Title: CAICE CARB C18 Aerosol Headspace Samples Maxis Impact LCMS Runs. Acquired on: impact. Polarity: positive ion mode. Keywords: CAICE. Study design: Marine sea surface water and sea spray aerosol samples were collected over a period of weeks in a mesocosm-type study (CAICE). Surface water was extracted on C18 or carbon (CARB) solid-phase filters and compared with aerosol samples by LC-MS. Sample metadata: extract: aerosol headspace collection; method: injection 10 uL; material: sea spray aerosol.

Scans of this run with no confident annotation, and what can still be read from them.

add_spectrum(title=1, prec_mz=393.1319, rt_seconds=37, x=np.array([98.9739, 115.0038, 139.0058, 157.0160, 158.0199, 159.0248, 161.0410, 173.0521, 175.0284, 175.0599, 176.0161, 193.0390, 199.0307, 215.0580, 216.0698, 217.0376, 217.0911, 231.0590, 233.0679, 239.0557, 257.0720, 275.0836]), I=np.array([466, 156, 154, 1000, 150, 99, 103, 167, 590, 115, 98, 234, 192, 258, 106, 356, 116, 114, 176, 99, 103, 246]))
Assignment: Ranked ion formulas (unconfirmed): C15H25N2O8S+, score 0.13. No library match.

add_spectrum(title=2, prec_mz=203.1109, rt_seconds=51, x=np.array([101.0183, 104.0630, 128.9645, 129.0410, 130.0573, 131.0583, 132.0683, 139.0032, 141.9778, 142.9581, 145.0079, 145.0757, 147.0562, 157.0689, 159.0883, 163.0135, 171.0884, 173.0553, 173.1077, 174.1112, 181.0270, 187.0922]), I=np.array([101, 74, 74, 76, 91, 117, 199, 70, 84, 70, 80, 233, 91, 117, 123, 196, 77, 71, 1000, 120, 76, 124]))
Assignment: Neutral losses: C2H6O to 157.0689. No formula scored well. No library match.

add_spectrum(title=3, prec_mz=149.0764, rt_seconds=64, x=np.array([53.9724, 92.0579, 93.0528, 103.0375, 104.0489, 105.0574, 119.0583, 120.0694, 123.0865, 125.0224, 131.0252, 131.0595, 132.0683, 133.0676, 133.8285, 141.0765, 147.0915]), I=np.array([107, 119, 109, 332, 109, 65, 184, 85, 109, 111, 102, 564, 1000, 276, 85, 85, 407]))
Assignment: Low-mass fragments fit 103.0375 C4H7O3+, 93.0528 C3H9O3+. No formula scored well. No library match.

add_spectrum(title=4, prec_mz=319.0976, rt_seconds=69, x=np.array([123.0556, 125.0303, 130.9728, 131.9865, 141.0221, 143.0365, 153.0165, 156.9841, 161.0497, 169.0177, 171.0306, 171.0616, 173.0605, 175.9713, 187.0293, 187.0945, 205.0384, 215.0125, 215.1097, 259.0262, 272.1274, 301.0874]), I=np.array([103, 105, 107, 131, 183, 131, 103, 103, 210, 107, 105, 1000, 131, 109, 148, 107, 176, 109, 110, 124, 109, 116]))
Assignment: Neutral losses: H2O to 301.0874. Ranked ion formulas (unconfirmed): C11H20N4O3PS+, score 0.11. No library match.

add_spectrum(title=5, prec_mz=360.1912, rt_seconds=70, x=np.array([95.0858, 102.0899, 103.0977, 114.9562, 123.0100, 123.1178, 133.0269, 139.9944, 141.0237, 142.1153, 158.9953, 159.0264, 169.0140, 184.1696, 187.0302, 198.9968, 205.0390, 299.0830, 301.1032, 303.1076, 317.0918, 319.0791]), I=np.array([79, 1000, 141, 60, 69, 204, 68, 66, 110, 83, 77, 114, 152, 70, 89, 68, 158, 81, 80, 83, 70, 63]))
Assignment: Low-mass fragments fit 123.1178 C9H15+, 103.0977 C3H11N4+. No formula scored well. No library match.

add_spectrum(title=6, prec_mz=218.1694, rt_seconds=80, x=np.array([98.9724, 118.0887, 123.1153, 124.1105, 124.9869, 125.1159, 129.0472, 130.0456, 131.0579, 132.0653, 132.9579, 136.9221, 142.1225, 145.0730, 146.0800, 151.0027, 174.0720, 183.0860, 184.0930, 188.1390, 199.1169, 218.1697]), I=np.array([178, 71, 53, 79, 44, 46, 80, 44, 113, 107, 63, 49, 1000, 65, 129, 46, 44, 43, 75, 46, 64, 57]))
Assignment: No formula scored well. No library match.

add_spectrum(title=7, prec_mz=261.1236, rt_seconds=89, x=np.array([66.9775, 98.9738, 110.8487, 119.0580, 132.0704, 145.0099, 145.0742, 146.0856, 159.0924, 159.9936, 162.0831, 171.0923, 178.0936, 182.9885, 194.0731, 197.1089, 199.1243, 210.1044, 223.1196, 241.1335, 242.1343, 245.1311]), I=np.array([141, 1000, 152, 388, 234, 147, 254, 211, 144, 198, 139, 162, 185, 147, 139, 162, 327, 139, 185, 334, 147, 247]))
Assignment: Neutral losses: CH2O2 + H2O to 197.1089. No formula scored well. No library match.

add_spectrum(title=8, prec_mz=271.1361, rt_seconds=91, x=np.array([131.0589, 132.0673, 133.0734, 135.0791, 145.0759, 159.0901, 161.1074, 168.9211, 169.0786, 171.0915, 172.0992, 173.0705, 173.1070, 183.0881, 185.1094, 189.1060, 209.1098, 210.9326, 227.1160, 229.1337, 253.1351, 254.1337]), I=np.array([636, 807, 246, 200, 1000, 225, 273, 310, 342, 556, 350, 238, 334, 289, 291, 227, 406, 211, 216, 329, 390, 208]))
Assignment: No formula scored well. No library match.

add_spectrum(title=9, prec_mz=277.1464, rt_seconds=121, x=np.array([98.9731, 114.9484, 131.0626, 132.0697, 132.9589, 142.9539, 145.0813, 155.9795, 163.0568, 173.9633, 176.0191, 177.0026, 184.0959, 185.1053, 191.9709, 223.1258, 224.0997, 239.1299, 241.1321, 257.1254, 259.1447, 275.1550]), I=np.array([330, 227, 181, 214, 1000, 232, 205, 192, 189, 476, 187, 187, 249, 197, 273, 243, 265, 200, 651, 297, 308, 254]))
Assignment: No formula scored well. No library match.

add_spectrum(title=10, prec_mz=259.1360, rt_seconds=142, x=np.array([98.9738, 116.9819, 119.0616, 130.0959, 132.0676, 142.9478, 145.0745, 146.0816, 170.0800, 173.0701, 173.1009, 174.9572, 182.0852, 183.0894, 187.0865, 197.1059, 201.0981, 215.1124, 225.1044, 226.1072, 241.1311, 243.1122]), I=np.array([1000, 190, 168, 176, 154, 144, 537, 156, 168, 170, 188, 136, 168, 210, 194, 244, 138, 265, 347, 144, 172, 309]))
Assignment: Neutral losses: C5H7NO3 to 130.0959. Low-mass fragments fit 130.0959 C5H12N3O+. No formula scored well. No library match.

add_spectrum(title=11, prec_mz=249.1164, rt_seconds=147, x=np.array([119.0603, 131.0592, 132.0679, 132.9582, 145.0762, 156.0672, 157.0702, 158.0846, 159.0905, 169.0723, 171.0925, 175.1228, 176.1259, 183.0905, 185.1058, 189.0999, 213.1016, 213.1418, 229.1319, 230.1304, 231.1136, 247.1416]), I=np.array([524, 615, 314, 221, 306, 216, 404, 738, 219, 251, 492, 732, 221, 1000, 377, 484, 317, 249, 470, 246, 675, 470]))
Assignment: Neutral losses: HCl to 213.1418. No formula scored well. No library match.

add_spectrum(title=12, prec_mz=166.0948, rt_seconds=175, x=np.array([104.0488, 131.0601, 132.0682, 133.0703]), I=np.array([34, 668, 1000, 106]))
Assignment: Ranked ion formulas (unconfirmed): C8H12N3O+, score 0.35. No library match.

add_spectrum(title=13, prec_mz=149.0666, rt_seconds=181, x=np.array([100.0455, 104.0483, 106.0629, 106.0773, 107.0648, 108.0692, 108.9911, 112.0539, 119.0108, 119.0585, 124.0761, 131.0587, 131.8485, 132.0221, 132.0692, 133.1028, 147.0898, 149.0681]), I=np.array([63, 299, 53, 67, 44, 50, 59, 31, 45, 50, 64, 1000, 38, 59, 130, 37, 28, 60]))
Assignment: Ranked ion formulas (unconfirmed): C6H10N2NaO+, score 0.09. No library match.

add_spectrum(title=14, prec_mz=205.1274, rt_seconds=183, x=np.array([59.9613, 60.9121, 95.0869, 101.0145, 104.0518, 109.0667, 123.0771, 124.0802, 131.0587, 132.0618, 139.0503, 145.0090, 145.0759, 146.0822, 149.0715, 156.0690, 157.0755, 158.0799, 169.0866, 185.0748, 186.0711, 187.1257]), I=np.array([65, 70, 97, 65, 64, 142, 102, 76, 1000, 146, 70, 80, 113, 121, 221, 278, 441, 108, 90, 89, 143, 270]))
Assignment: No formula scored well. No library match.

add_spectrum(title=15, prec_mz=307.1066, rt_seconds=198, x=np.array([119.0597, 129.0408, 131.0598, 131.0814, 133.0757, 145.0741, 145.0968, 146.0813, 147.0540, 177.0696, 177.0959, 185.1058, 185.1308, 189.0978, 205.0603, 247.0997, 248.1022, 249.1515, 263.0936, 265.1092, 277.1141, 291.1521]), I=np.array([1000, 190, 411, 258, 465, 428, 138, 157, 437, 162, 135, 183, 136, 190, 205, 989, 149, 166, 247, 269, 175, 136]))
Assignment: Ranked ion formulas (unconfirmed): C18H15N2O3+, score 0.51. Top candidate: [M+H]+ of C18H14N2O3. If C18H15N2O3+: assigned ions: 205.0603 C10H9N2O3+, 177.0696 C14H9+, 147.0540 C8H7N2O+, 133.0757 C8H9N2+, 119.0597 C7H7N2+. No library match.
